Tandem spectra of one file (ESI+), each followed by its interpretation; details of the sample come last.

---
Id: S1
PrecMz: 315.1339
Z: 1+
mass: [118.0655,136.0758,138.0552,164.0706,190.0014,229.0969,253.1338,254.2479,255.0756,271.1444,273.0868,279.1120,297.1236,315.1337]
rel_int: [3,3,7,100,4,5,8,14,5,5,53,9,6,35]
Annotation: Ion C17H19N2O4+, likely [M+H]+ of C17H18N2O4; structure open. Elutes at 7.6 min.
Fragment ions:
138.0552 C7H8NO2+ loss of C10H11NO2
164.0706 C9H10NO2+ loss of C8H9NO2
253.1338 C16H17N2O+ loss of CH2O3
271.1444 C16H19N2O2+ loss of CO2
297.1236 C17H17N2O3+ loss of H2O
315.1337 C17H19N2O4+ precursor

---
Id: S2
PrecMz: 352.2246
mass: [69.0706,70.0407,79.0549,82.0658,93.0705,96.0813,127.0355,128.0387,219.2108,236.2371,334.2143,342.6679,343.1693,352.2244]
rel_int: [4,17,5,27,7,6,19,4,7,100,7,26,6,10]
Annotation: Tentative composition C16H35NO5P+. Some main peaks are unassigned, so the spectrum may be mixed. Elutes at 7.6 min.

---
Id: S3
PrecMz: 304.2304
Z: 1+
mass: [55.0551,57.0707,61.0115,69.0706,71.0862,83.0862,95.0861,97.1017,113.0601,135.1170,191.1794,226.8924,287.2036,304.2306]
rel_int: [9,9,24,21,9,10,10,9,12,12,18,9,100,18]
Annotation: Ion formula C16H34NO2S+; adduct and structure open. Elutes at 7.6 min.

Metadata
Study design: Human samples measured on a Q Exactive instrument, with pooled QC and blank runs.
Sample metadata: run type: pooled QC; method: Q Exactive
Project: data grenoble-08-06-2020-blabla
